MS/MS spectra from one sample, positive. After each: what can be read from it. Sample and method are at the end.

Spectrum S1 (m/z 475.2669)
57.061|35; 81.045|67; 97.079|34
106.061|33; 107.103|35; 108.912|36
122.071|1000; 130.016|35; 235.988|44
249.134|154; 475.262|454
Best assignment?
Small ions: 122.071 C6H8N3+, 81.045 C4H5N2+. Formula: undetermined. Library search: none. Observed at 3.8 min.

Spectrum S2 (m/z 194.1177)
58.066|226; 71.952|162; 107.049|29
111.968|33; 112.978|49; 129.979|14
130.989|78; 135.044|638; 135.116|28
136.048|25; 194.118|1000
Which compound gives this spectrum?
Likely formula C11H16NO2 ([M]+, ion C11H16NO2+). Confidence 0.81. Observed at 3.9 min.
Peak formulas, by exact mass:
- 58.066 = C3H8N+ (C8H8O2 lost)
- 107.049 = C7H7O+ (C4H9NO lost)
- 135.044 = C8H7O2+ (C3H9N lost)
- 135.116 = C10H15+ (CHNO2 lost)
- 194.118 = C11H16NO2+ (precursor)
Ranked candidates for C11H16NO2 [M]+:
- 48% (4-carboxyphenyl)methyl-trimethylazanium, C[N+](C)(C)Cc1ccc(C(=O)O)cc1
- 3% (3-carboxyphenyl)methyl-trimethylazanium, C[N+](C)(C)Cc1cccc(C(=O)O)c1
- 49% not listed

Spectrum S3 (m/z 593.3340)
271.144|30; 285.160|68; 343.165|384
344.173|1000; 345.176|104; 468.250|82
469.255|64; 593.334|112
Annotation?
Likely formula C33H44N4O6 ([M+H]+, ion C33H45N4O6+). Likely class: Tetrapyrroles and derivatives. Confidence 0.74. Observed at 3.9 min.
Peak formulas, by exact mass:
- 285.160 = C17H21N2O2+
- 343.165 = C19H23N2O4+
- 344.173 = C19H24N2O4+•
- 468.250 = C26H34N3O5+ (C7H11NO lost)
- 593.334 = C33H45N4O6+ (precursor)
Ranked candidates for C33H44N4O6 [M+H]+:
- 16% CCC1=C(C)C(Cc2[nH]c(C=C3N=C(CC4NC(=O)C(C)C4CC)C(C)=C3CCC(=O)O)c(CCC(=O)O)c2C)NC1=O (in silico)
- 84% not listed

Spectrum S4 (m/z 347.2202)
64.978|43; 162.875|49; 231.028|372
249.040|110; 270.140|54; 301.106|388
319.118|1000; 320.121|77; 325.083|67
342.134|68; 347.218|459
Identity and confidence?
Tentative composition C21H31O4+. A better scan would help confirm this. Much of the strong signal is not assigned to this ion. Observed at 4.0 min.

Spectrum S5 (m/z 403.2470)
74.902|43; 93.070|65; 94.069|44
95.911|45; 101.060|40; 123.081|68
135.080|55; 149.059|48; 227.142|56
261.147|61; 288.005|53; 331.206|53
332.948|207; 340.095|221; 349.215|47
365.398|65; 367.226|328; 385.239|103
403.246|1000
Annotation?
Composition C24H35O5+; not identified further. Observed at 4.0 min.

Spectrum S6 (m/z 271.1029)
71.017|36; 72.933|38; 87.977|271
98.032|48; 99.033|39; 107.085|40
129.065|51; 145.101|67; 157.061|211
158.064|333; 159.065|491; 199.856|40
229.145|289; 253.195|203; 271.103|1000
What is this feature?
Small ions: 157.061 C6H9N2O3+, 107.085 C8H11+. Formula: undetermined. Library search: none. Observed at 4.0 min.

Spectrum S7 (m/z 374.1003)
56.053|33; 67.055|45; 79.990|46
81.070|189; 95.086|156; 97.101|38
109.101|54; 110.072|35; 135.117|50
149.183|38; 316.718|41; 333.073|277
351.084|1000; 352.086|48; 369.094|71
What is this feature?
Small ions: 109.101 C8H13+, 95.086 C7H11+, 81.070 C6H9+. Formula: undetermined. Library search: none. Observed at 4.0 min.

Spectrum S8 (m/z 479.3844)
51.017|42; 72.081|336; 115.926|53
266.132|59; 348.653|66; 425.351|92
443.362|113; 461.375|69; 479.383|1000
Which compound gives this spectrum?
Likely Putrescine-CA, CC(CCC(=O)NCCCCN)C1CCC2C3C(O)CC4CC(O)CCC4(C)C3CC(O)C12C or a close isomer (C28H50N2O4, [M+H]+). Likely class: Steroids and steroid derivatives. Confidence 0.87. Observed at 4.1 min.
Peak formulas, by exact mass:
- 72.081 = C4H10N+
- 425.351 = C28H45N2O+ (3 H2O lost)
- 443.362 = C28H47N2O2+ (2 H2O lost)
- 461.375 = C28H49N2O3+ (H2O lost)
- 479.383 = C28H51N2O4+ (precursor)
Ranked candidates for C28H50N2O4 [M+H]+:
- 19% Putrescine-CA, CC(CCC(=O)NCCCCN)C1CCC2C3C(O)CC4CC(O)CCC4(C)C3CC(O)C12C
- 7% CC(CCC(=O)NCCCCN)C1CCC2C3C(O)C(O)C4CC(O)CCC4(C)C3CCC12C (in silico)
- 74% not listed

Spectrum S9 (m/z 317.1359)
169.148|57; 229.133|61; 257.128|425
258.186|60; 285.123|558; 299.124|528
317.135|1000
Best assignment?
Tentative composition C16H22NaO5+. A better scan would help confirm this. Observed at 4.2 min.

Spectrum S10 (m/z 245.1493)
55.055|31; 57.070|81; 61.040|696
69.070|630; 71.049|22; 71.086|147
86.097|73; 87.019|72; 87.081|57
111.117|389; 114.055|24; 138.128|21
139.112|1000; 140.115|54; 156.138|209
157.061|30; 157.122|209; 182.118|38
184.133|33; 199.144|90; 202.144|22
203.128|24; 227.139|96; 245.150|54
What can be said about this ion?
[M+H]+ of C11H20N2O4; best candidate, uncertain: 2-(carbamoylcarbamoyl)-2-ethyl-3-methylhexanoic acid, CCCC(C)C(CC)(C(=O)O)C(=O)NC(N)=O. Likely class: Carboxylic acids and derivatives. Confidence 0.67. Observed at 4.2 min.
Peak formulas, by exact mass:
- 57.070 = C4H9+ (C7H12N2O4 lost)
- 69.070 = C5H9+ (C6H12N2O4 lost)
- 71.086 = C5H11+ (C6H10N2O4 lost)
- 86.097 = C5H12N+ (C6H9NO4 lost)
- 87.019 = C2H3N2O2+ (C9H18O2 lost)
- 87.081 = C5H11O+ (C6H10N2O3 lost)
- 111.117 = C8H15+ (C3H6N2O4 lost)
- 139.112 = C9H15O+ (C2H6N2O3 lost)
- 156.138 = C9H18NO+ (C2H3NO3 lost)
- 157.122 = C9H17O2+ (C2H4N2O2 lost)
- 199.144 = C10H19N2O2+ (CH2O2 lost)
- 227.139 = C11H19N2O3+ (H2O lost)
- 245.150 = C11H21N2O4+ (precursor)
Ranked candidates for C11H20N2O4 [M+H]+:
- 67% 2-(carbamoylcarbamoyl)-2-ethyl-3-methylhexanoic acid, CCCC(C)C(CC)(C(=O)O)C(=O)NC(N)=O
- 33% not listed

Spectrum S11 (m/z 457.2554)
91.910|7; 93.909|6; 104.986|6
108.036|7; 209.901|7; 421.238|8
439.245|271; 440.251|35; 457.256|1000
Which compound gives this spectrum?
Composition C25H38NaO6+; not identified further. A better scan would help confirm this. Confidence 0.93. Observed at 4.2 min.
Peak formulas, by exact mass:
- 439.245 = C25H36NaO5+ (H2O lost)
- 457.256 = C25H38NaO6+ (precursor)

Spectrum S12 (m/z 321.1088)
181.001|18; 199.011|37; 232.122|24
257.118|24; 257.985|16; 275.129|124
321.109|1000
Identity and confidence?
Tentative composition C18H18NaO4+. A better scan would help confirm this. Observed at 4.2 min.

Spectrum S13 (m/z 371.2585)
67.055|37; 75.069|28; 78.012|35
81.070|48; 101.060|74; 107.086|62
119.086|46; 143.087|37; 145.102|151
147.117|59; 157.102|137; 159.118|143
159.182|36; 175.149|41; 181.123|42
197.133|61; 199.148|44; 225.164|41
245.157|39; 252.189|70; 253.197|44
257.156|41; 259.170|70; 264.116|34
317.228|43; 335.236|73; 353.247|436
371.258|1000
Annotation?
Likely formula C24H38O5 ([M+H-2H2O]+, ion C24H35O3+). Likely class: Steroids and steroid derivatives. Confidence 0.82. Observed at 4.3 min.
Peak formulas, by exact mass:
- 81.070 = C6H9+
- 101.060 = C5H9O2+
- 107.086 = C8H11+
- 119.086 = C9H11+
- 145.102 = C11H13+
- 147.117 = C11H15+
- 157.102 = C12H13+
- 159.118 = C12H15+
- 197.133 = C15H17+ (C9H18O3 lost)
- 199.148 = C15H19+ (C9H16O3 lost)
- 225.164 = C17H21+ (C7H14O3 lost)
- 335.236 = C24H31O+ (2 H2O lost)
- 353.247 = C24H33O2+ (H2O lost)
- 371.258 = C24H35O3+ (precursor)

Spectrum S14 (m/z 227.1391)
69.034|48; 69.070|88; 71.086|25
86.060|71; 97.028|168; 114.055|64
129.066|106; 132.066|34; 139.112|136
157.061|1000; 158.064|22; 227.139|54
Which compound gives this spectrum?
Likely pentobarbital, CCCC(C)C1(CC)C(=O)NC(=O)NC1=O (C11H18N2O3, [M+H]+). Likely class: Diazines. Confidence 0.83. Observed at 4.3 min.
Peak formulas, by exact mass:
- 69.034 = C4H5O+ (C7H14N2O2 lost)
- 69.070 = C5H9+ (C6H10N2O3 lost)
- 86.060 = C4H8NO+ (C7H11NO2 lost)
- 97.028 = C5H5O2+ (C6H14N2O lost)
- 114.055 = C5H8NO2+ (C6H11NO lost)
- 129.066 = C5H9N2O2+ (C6H10O lost)
- 139.112 = C9H15O+ (C2H4N2O2 lost)
- 157.061 = C6H9N2O3+ (C5H10 lost)
- 227.139 = C11H19N2O3+ (precursor)
Ranked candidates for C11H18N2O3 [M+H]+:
- 83% pentobarbital, CCCC(C)C1(CC)C(=O)NC(=O)NC1=O
- 4% 5-ethyl-5-pentan-3-yl-1,3-diazinane-2,4,6-trione, CCC(CC)C1(CC)C(=O)NC(=O)NC1=O
- 3% Amobarbital, CCC1(CCC(C)C)C(=O)N=C(O)NC1=O
- 10% not listed

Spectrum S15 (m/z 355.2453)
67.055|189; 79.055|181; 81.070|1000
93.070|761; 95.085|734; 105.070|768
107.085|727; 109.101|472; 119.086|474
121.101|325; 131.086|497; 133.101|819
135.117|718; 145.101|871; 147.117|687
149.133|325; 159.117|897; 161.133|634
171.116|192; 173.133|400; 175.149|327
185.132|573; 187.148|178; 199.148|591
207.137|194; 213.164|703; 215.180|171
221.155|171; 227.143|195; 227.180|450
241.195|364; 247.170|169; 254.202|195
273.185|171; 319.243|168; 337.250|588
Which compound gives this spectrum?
Small ions: 173.133 C13H17+, 171.116 C13H15+, 159.117 C12H15+, 149.133 C11H17+, 147.117 C11H15+, 145.101 C11H13+, 135.117 C10H15+, 133.101 C10H13+, 131.086 C10H11+, 121.101 C9H13+, 119.086 C9H11+, 109.101 C8H13+, 107.085 C8H11+, 105.070 C8H9+, 95.085 C7H11+, 93.070 C7H9+, 81.070 C6H9+, 79.055 C6H7+, 67.055 C5H7+. Candidate ion formulas, none certain: C18H36NaO5+, score 0.11. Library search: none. Observed at 4.4 min.

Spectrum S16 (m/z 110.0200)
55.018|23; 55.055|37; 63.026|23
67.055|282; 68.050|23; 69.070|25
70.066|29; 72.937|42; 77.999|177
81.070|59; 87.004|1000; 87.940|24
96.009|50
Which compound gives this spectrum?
Probably not a sample metabolite as such: magnesium adduct ion, MgC2H4N3O+. A better scan would help confirm this. Confidence 0.90. Observed at 4.4 min.

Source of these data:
Source: Rattus
Acquired on: Q Exactive
Preparation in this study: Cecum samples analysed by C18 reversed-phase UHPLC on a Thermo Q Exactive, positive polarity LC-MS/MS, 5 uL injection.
Material: cecum
Method: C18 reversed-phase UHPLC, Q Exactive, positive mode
Dataset: SEED - Rat Cecum
